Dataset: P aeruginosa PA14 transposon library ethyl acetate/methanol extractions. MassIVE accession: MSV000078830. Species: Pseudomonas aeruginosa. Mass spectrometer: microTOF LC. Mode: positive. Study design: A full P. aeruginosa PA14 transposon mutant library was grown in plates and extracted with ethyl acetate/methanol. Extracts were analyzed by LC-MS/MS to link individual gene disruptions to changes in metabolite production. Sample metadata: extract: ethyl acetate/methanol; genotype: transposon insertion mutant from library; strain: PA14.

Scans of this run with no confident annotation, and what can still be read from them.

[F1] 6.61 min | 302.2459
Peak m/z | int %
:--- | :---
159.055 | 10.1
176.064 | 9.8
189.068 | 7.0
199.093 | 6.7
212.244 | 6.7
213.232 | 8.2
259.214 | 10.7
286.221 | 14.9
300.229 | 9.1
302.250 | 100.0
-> Best ion formula, uncertain: C20H32NO+. A better scan would help confirm this.

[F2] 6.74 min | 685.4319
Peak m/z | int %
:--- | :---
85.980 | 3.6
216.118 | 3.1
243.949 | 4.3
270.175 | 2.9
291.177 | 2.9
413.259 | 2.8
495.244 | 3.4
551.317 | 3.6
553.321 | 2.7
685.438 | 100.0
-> Best ion formula, uncertain: C42H63NaO4P+. This ion alone may not settle the call.

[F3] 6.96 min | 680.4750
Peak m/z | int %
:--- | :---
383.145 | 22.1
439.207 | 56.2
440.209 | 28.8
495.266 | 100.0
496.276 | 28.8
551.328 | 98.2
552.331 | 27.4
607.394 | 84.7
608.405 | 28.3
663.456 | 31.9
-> [M+NH4]+ of C42H63O4P, probably Tris(2,4-di-tert-butylphenyl)phosphate, CC(C)(C)c1ccc(OP(=O)(Oc2ccc(C(C)(C)C)cc2C(C)(C)C)Oc2ccc(C(C)(C)C)cc2C(C)(C)C)c(C(C)(C)C)c1.
Possible structures for C42H63O4P [M+NH4]+ (probability): 83% Tris(2,4-di-tert-butylphenyl)phosphate, CC(C)(C)c1ccc(OP(=O)(Oc2ccc(C(C)(C)C)cc2C(C)(C)C)Oc2ccc(C(C)(C)C)cc2C(C)(C)C)c(C(C)(C)C)c1 | 17% other
Fragment ions: m/z 663.456 C42H64O4P+ (NH3 lost) | m/z 607.394 C38H56O4P+ (C4H11N lost) | m/z 551.328 C34H48O4P+ | m/z 495.266 C30H40O4P+ | m/z 439.207 C26H32O4P+ | m/z 383.145 C22H24O4P+

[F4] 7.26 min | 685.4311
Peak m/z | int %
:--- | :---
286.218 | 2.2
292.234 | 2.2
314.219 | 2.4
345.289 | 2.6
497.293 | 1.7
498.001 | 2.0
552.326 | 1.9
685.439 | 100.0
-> Best ion formula, uncertain: C42H63NaO4P+. This ion alone may not settle the call.

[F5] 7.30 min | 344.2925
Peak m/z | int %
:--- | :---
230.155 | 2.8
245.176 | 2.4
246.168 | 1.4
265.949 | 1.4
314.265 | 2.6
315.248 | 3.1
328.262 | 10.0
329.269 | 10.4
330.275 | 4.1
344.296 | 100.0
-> Best ion formula, uncertain: C23H38NO+. A better scan would help confirm this.
Fragment ions: m/z 344.296 C23H38NO+ precursor | m/z 328.262 C22H34NO+ (CH4 lost) | m/z 230.155 C15H20NO+

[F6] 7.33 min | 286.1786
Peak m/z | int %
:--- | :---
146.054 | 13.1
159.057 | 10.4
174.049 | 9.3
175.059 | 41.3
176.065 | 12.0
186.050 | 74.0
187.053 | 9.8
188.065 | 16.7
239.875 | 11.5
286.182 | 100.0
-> Best ion formula, uncertain: C18H24NO2+. A better scan would help confirm this. Much of the strong signal is not assigned to this ion.

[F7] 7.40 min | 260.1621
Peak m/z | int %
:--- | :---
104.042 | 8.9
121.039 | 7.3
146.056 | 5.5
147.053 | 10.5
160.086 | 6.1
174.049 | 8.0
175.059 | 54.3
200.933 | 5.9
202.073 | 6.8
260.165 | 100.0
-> Best ion formula, uncertain: C16H22NO2+.

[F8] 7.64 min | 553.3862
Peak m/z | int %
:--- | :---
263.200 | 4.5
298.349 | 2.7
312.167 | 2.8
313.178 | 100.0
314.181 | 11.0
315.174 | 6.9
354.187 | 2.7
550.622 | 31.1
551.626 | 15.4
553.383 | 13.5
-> Best ion formula, uncertain: C30H58NaO5S+.
Possible structures for C30H58O5S [M+Na]+ (probability): 37% Didodecyl 3,3'-sulphinylbispropionate, CCCCCCCCCCCCOC(=O)CC[S+]([O-])CCC(=O)OCCCCCCCCCCCC | 63% other
Fragment ions: m/z 553.383 C30H58NaO5S+ precursor | m/z 313.178 C15H30NaO3S+

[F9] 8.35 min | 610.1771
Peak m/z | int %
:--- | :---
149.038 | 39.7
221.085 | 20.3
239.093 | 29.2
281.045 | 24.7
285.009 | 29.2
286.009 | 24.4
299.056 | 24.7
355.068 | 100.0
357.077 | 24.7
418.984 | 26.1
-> Best ion formula, uncertain: C27H32NO15+.
Fragment ions: m/z 299.056 C16H11O6+ | m/z 285.009 C7H9O12+ | m/z 281.045 C16H9O5+ | m/z 239.093 C12H15O5+

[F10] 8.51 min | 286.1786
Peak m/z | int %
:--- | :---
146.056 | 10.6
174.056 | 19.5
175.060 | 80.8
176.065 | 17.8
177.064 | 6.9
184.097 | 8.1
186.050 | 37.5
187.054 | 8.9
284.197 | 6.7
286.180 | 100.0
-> Best ion formula, uncertain: C18H24NO2+. A better scan would help confirm this. Much of the strong signal is not assigned to this ion.
